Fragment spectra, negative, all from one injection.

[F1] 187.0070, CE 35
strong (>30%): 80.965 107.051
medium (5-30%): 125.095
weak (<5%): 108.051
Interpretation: Ion C7H7O4S-, likely [M-H]- of C7H8O4S; structure open. Confidence 0.84.
Ranked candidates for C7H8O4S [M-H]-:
  p-Cresol sulfate, Cc1ccc(OS(=O)(=O)O)cc1: 0.26
  o-cresol sulfate, Cc1ccccc1OS(=O)(=O)O: 0.15
  other: 0.59
Fragment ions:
  m/z 80.965 HO3S- (loss of C7H6O)
  m/z 107.051 C7H7O- (loss of SO3)

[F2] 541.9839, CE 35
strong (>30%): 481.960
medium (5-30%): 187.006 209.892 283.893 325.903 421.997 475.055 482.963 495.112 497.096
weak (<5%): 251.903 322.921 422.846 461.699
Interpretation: Reads as inorganic or metal-containing ion. Confidence 0.65.

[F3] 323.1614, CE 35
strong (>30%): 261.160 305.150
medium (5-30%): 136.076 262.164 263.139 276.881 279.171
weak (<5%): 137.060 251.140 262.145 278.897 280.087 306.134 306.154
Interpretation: Tentative composition C16H23N2O5-. Confidence 0.75.
Fragment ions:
  m/z 136.076 C8H10NO- (loss of C8H13NO4)
  m/z 261.160 C15H21N2O2- (loss of CH2O3)
  m/z 262.145 C15H20NO3- (loss of CH3NO2)
  m/z 263.139 C14H19N2O3- (loss of C2H4O2)
  m/z 279.171 C15H23N2O3- (loss of CO2)
  m/z 305.150 C16H21N2O4- (loss of H2O)

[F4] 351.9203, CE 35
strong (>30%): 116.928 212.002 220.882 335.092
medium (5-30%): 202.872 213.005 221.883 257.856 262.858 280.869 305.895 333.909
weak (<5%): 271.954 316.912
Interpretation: Reads as inorganic or metal-containing ion. Confidence 0.65.

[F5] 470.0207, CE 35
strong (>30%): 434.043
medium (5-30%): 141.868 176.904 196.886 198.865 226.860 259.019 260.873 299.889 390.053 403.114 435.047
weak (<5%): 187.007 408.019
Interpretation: Tentative composition C19H12ClF3N3O4S-. Confidence 0.56.
Fragment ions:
  m/z 390.053 C18H11F3N3O2S- (loss of CHClO2)
  m/z 408.019 C18H10ClF3N3OS- (loss of CH2O3)
  m/z 434.043 C19H11F3N3O4S- (loss of HCl)

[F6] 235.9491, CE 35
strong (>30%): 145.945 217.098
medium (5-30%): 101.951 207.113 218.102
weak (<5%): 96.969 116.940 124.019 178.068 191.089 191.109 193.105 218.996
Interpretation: Reads as inorganic or metal-containing ion. Confidence 0.80.

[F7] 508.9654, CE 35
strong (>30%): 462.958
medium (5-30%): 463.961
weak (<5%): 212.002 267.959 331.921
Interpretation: Reads as inorganic or metal-containing ion. Confidence 0.80.

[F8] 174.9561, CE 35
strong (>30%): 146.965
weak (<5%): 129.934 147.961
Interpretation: Tentative composition CH5O6P2-. Some main peaks are unassigned, so the spectrum may be mixed.

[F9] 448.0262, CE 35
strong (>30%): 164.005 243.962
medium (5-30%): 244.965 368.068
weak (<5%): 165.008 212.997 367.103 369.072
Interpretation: Tentatively Cc1c(OCC(F)(F)F)ccnc1CSc1nc2c(OS(=O)(=O)O)cccc2[nH]1 or a related isomer (C16H14F3N3O5S2, [M-H]-). Confidence 0.50.
Ranked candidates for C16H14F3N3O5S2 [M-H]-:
  Cc1c(OCC(F)(F)F)ccnc1CSc1nc2c(OS(=O)(=O)O)cccc2[nH]1: 0.28
  Cc1c(OCC(F)(F)F)ccnc1CSc1nc2ccc(OS(=O)(=O)O)cc2[nH]1: 0.28
  other: 0.44
Fragment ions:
  m/z 243.962 C7H4N2O4S2-•
  m/z 368.068 C16H13F3N3O2S- (loss of SO3)

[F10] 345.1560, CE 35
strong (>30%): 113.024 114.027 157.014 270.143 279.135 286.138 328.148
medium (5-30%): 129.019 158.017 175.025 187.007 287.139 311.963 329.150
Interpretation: Tentative composition C16H25O8-. Some main peaks are unassigned, so the spectrum may be mixed.

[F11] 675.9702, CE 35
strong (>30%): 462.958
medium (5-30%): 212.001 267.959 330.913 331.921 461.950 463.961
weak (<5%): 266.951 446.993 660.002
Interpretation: Reads as inorganic or metal-containing ion. Confidence 0.80.

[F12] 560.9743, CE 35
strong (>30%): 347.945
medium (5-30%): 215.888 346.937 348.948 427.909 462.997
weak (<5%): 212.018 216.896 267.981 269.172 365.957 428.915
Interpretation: Reads as inorganic or metal-containing ion. Confidence 0.65.

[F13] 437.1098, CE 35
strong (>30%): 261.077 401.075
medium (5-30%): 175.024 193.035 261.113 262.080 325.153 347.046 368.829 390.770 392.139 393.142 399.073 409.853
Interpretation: Tentative composition C20H21O11-. Confidence 0.63.
Fragment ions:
  m/z 175.024 C6H7O6-
  m/z 193.035 C6H9O7-
  m/z 261.077 C14H13O5- (loss of C6H8O6)
  m/z 261.113 C15H17O4- (loss of C5H4O7)

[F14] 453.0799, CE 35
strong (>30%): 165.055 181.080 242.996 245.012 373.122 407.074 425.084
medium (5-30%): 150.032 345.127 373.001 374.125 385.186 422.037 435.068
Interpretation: Tentative composition C19H21N2O7S2-. Confidence 0.57.
Fragment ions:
  m/z 165.055 C9H9O3-
  m/z 181.080 C9H13N2S-
  m/z 242.996 C9H7O6S-
  m/z 245.012 C9H9O6S-
  m/z 345.127 C18H21N2O3S- (loss of CO4S)
  m/z 373.122 C19H21N2O4S- (loss of SO3)
  m/z 407.074 C18H19N2O5S2- (loss of CH2O2)
  m/z 422.037 C18H16NO7S2- (loss of CH5N)
  m/z 425.084 C18H21N2O6S2- (loss of CO)
  m/z 435.068 C19H19N2O6S2- (loss of H2O)

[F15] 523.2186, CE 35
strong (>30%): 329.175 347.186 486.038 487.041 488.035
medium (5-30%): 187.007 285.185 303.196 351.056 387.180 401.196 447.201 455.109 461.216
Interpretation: Tentative composition C26H35O11-. Some main peaks are unassigned, so the spectrum may be mixed.

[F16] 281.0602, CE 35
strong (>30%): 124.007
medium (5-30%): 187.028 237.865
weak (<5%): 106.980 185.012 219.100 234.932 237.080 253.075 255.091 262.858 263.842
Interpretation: Ion C12H13N2O4S-, likely [M-H]- of C12H14N2O4S; structure open. Confidence 0.84.
Ranked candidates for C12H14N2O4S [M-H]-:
  O=C(Cc1c[nH]c2ccccc12)NCCS(=O)(=O)O (in silico): 0.15
  other: 0.85
Fragment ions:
  m/z 124.007 C2H6NO3S- (loss of C10H7NO)

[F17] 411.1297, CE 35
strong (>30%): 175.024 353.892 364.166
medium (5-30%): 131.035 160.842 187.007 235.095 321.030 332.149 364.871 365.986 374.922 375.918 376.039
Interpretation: Ion C19H23O10-, likely [M-H]- of C19H24O10; structure open. Some main peaks are unassigned, so the spectrum may be mixed.

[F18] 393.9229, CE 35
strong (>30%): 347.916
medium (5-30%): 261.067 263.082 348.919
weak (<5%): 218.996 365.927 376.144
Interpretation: Tentative composition C14H8Cl4NO4-. Confidence 0.65.
Fragment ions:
  m/z 347.916 C13H6Cl4NO2- (loss of CH2O2)

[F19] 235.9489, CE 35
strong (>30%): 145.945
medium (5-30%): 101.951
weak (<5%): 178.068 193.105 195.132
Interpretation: Reads as inorganic or metal-containing ion. Confidence 0.80.

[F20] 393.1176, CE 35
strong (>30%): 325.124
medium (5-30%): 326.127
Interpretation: Tentative composition C19H21O9-. This ion alone may not settle the call. Some main peaks are unassigned, so the spectrum may be mixed.

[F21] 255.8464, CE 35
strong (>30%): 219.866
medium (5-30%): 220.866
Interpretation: Reads as inorganic or metal-containing ion. Confidence 0.80.

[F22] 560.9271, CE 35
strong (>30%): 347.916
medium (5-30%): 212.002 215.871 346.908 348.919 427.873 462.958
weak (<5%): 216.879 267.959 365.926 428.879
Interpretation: Reads as inorganic or metal-containing ion. Confidence 0.80.

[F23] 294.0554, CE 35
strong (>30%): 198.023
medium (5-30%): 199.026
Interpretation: [M-H]- of C12H13N3O4S; best candidate, uncertain: Acetyl-sulfamethoxazole, CC(=O)Nc1ccc(S(=O)(=O)Nc2cc(C)on2)cc1. Class: Benzene and substituted derivatives. Confidence 0.58.
Ranked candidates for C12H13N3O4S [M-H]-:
  Acetyl-sulfamethoxazole, CC(=O)Nc1ccc(S(=O)(=O)Nc2cc(C)on2)cc1: 0.58
  other: 0.42
Fragment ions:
  m/z 198.023 C8H8NO3S- (loss of C4H4N2O)

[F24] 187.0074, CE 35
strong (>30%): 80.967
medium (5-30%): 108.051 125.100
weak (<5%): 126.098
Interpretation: Ion C7H7O4S-, likely [M-H]- of C7H8O4S; structure open. Some main peaks are unassigned, so the spectrum may be mixed.

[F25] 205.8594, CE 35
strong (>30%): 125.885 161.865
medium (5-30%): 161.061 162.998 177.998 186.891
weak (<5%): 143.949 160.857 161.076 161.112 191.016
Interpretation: Reads as inorganic or metal-containing ion. Confidence 0.80.

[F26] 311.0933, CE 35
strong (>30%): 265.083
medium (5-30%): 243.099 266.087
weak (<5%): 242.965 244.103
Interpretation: Tentative composition C18H15O5-. Some main peaks are unassigned, so the spectrum may be mixed.

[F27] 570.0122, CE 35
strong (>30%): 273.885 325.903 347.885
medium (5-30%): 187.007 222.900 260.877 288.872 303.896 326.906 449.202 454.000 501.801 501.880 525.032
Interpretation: Reads as inorganic or metal-containing ion. Confidence 0.65.

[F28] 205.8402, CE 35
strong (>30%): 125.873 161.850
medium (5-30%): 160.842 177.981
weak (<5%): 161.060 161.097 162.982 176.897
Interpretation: Reads as inorganic or metal-containing ion. Confidence 0.80.

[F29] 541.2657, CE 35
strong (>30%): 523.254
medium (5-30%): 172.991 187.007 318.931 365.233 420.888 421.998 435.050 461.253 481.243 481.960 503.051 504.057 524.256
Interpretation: Tentative composition C27H41O11-. Some main peaks are unassigned, so the spectrum may be mixed.
